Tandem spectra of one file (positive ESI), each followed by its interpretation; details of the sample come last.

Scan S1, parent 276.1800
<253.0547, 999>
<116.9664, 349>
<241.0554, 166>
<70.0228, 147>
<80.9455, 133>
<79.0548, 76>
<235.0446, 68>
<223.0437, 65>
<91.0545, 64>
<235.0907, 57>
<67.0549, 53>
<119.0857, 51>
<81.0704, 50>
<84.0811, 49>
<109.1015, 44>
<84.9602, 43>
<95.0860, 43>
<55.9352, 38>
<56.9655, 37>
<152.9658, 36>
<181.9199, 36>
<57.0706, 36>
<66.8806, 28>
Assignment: Best ion formula, uncertain: C13H26NO5+. This spectrum alone may not be enough to confirm it. Much of the strong signal is not assigned to this ion. Elutes at 4.0 min.

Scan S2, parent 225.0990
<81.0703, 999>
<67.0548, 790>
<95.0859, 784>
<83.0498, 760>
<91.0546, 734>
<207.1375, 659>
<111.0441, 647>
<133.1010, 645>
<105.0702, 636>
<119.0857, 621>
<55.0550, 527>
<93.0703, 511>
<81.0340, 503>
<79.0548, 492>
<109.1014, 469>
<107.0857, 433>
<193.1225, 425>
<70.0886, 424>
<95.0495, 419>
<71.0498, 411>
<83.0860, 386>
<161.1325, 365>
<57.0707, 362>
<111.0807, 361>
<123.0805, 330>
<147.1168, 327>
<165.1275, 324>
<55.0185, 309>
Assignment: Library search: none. Tentative formulas, best first: C9H13N4O3+, score 0.18. By mass alone: 119.0857 C9H11+, 109.1014 C8H13+, 107.0857 C8H11+, 105.0702 C8H9+, 95.0859 C7H11+, 93.0703 C7H9+, 91.0546 C7H7+, 83.0860 C6H11+, 81.0703 C6H9+, 79.0548 C6H7+, 67.0548 C5H7+, 57.0707 C4H9+, 55.0550 C4H7+, 55.0185 C3H3O+. Elutes at 4.0 min.

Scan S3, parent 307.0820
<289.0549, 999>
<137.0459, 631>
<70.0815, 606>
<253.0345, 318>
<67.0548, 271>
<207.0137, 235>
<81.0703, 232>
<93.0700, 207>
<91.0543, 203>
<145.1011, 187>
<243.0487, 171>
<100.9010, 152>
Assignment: Best ion formula, uncertain: C15H15O7+. This scan alone may not settle the call. Confidence 0.67. Elutes at 4.0 min.
Fragment ions: 67.0548: C5H7+; 81.0703: C6H9+; 91.0543: C7H7+; 93.0700: C7H9+; 137.0459: C4H9O5+; 145.1011: C11H13+; 243.0487: C10H11O7+ loss of C5H4; 253.0345: C11H9O7+ loss of C4H6

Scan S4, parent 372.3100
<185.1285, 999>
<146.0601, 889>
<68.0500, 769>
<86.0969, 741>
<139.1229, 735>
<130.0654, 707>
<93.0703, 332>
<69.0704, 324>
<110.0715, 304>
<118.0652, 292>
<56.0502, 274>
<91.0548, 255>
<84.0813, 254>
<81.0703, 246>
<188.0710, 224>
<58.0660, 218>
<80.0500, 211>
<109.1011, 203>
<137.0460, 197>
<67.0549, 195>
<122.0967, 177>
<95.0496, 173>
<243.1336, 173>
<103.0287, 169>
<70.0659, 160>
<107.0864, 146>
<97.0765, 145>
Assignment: Best ion formula, uncertain: C21H42NO4+. This scan alone may not settle the call. Confidence 0.78. Elutes at 4.0 min.
Fragment ions: 56.0502: C3H6N+; 58.0660: C3H8N+; 67.0549: C5H7+; 68.0500: C4H6N+; 69.0704: C5H9+; 70.0659: C4H8N+; 80.0500: C5H6N+; 81.0703: C6H9+; 84.0813: C5H10N+; 86.0969: C5H12N+; 91.0548: C7H7+; 93.0703: C7H9+; 95.0496: C6H7O+; 107.0864: C8H11+; 109.1011: C8H13+; 118.0652: C8H8N+; 122.0967: C8H12N+; 130.0654: C9H8N+

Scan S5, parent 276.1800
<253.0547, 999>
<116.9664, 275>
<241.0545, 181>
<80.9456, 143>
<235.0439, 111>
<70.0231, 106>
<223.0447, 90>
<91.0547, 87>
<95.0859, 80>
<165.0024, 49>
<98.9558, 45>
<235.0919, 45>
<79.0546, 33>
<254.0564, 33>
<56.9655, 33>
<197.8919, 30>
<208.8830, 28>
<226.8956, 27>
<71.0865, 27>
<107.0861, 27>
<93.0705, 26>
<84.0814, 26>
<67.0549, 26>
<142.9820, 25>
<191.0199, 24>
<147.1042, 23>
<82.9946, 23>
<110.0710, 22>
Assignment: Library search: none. Formula: undetermined. By mass alone: 95.0859 C7H11+, 91.0547 C7H7+. Elutes at 4.0 min.

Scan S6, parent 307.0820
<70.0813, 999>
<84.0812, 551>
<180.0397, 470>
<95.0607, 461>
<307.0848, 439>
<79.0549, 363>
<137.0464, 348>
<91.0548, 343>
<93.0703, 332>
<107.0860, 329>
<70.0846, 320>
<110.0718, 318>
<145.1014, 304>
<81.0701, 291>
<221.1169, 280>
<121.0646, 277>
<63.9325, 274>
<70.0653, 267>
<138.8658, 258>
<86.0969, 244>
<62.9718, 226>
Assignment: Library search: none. Formula: undetermined. By mass alone: 145.1014 C11H13+, 107.0860 C8H11+, 95.0607 C5H7N2+, 93.0703 C7H9+, 91.0548 C7H7+, 86.0969 C5H12N+, 84.0812 C5H10N+, 81.0701 C6H9+, 79.0549 C6H7+, 70.0653 C4H8N+. Elutes at 4.0 min.

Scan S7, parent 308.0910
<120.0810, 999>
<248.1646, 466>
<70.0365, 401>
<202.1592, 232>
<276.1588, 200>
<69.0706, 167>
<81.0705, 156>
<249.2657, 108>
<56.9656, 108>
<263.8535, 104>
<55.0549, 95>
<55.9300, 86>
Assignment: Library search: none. Formula: undetermined. By mass alone: 120.0810 C8H10N+, 81.0705 C6H9+, 69.0706 C5H9+, 55.0549 C4H7+. Elutes at 4.0 min.

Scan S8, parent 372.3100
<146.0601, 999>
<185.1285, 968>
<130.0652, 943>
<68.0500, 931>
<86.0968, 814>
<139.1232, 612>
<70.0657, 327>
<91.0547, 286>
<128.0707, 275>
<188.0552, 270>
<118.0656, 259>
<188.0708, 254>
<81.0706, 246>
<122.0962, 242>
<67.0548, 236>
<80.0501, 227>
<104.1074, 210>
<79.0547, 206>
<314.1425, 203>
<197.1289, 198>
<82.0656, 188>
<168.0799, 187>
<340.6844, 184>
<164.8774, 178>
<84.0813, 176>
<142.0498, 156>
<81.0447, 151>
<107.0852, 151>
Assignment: Best ion formula, uncertain: C21H42NO4+. This scan alone may not settle the call. Confidence 0.78. Elutes at 4.0 min.
Fragment ions: 67.0548: C5H7+; 68.0500: C4H6N+; 70.0657: C4H8N+; 79.0547: C6H7+; 80.0501: C5H6N+; 81.0706: C6H9+; 82.0656: C5H8N+; 84.0813: C5H10N+; 86.0968: C5H12N+; 91.0547: C7H7+; 104.1074: C5H14NO+; 107.0852: C8H11+; 118.0656: C8H8N+; 122.0962: C8H12N+; 128.0707: C6H10NO2+; 130.0652: C9H8N+; 142.0498: C6H8NO3+

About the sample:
Species: Papio
Instrument: Q Exactive
Study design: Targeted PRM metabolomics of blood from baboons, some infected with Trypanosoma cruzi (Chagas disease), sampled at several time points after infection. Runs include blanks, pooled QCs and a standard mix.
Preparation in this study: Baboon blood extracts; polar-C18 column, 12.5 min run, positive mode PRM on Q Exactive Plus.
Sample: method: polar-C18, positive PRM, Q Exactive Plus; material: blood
Study: Massive UTEP BB Pos PRM 04192019
